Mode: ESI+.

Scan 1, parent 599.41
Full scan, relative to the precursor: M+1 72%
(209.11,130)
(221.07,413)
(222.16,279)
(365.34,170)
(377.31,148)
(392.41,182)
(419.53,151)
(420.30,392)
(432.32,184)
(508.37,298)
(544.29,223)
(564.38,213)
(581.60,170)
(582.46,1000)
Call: Best ion formula, uncertain: C40H55O4+. This spectrum alone may not be enough to confirm it. tR 6188 s. Collision energy 35.

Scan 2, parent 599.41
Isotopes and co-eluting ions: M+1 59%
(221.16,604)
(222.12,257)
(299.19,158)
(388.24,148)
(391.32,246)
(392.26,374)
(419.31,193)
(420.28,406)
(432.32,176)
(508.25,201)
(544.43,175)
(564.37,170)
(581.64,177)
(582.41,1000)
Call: Best ion formula, uncertain: C40H55O4+. This spectrum alone may not be enough to confirm it. tR 6191 s. Collision energy 35.

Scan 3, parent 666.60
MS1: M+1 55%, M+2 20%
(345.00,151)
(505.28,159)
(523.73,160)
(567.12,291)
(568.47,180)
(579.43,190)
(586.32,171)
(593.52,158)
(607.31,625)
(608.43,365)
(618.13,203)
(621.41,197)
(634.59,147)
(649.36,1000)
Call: Best ion formula, uncertain: C41H80NO5+. This spectrum alone may not be enough to confirm it. tR 6192 s. Collision energy 35.

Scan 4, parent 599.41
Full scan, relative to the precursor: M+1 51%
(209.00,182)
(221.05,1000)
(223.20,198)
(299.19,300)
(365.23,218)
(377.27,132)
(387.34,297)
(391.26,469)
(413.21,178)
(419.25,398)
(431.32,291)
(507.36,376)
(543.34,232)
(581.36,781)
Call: Best ion formula, uncertain: C40H55O4+. This spectrum alone may not be enough to confirm it. tR 6205 s. Collision energy 35.

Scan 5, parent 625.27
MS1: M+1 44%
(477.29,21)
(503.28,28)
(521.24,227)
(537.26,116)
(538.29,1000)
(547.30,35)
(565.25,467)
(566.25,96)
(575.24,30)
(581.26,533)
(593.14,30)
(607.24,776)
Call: Best ion formula, uncertain: C35H37N4O7+. This spectrum alone may not be enough to confirm it. tR 6206 s. Collision energy 35.

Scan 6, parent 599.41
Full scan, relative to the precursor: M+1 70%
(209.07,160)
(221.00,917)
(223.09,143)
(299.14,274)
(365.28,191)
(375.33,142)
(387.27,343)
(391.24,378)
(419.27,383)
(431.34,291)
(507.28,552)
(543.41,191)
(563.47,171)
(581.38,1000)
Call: Best ion formula, uncertain: C40H55O4+. This spectrum alone may not be enough to confirm it. tR 6210 s. Collision energy 35.

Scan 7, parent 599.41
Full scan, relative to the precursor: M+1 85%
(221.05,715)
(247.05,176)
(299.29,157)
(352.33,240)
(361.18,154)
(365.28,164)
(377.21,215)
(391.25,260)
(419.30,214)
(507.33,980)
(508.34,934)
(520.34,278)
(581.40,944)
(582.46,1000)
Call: Best ion formula, uncertain: C40H55O4+. This spectrum alone may not be enough to confirm it. tR 6214 s. Collision energy 35.

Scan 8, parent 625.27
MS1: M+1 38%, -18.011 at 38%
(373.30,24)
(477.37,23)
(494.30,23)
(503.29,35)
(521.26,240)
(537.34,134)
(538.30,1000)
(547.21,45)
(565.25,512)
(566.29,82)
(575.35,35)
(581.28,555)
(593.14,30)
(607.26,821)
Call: Best ion formula, uncertain: C35H37N4O7+. This spectrum alone may not be enough to confirm it. Confidence 0.71. tR 6215 s. Collision energy 35.

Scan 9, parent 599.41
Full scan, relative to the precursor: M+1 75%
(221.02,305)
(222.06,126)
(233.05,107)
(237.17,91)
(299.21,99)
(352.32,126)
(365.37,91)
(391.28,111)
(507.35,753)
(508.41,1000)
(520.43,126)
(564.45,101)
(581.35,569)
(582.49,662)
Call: Best ion formula, uncertain: C40H55O4+. This spectrum alone may not be enough to confirm it. tR 6219 s. Collision energy 35.

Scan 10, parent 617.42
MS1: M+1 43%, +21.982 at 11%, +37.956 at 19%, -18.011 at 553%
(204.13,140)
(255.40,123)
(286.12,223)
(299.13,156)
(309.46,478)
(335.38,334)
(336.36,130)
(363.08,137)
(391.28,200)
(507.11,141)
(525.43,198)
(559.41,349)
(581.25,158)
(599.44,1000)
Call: Best ion formula, uncertain: C40H57O5+. This spectrum alone may not be enough to confirm it. tR 6220 s. Collision energy 35.

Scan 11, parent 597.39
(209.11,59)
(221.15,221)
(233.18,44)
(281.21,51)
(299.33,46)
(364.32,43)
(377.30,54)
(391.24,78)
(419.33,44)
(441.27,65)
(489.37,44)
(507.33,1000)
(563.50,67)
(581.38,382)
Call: Best ion formula, uncertain: C40H53O4+. This spectrum alone may not be enough to confirm it. Confidence 0.57. tR 6232 s. Collision energy 35.

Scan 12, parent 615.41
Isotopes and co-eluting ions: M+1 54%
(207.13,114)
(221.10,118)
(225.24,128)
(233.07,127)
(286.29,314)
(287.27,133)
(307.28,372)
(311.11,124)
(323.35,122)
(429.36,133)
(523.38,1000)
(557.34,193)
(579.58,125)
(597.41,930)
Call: Best ion formula, uncertain: C40H55O5+. This spectrum alone may not be enough to confirm it. tR 6233 s. Collision energy 35.

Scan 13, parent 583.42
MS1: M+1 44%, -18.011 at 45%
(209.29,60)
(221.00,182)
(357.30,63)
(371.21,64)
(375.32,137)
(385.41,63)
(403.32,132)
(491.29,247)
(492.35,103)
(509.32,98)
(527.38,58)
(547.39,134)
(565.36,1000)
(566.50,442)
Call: Best ion formula, uncertain: C40H55O3+. This spectrum alone may not be enough to confirm it. tR 6236 s. Collision energy 35.

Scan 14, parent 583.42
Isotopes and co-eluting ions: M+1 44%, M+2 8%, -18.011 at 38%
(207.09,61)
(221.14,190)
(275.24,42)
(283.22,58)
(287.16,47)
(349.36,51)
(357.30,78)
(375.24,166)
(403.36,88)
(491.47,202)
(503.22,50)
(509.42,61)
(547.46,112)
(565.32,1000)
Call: Best ion formula, uncertain: C40H55O3+. This spectrum alone may not be enough to confirm it. tR 6246 s. Collision energy 35.

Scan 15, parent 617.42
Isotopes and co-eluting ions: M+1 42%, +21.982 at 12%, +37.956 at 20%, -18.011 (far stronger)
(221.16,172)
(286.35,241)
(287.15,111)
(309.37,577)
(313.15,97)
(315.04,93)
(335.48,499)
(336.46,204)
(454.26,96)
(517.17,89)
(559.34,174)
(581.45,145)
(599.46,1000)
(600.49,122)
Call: Best ion formula, uncertain: C40H57O5+. This spectrum alone may not be enough to confirm it. tR 6246 s. Collision energy 35.

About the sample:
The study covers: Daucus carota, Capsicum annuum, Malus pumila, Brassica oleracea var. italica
MS platform: LTQ-FT (Thermo Fisher Scientific)
Run details: isolate: KDRI2022_SE62_KP013; tissue: shoot; organism: Spinacia oleracea
Data set: LC-MS analysis of 15 vegetables and fruits
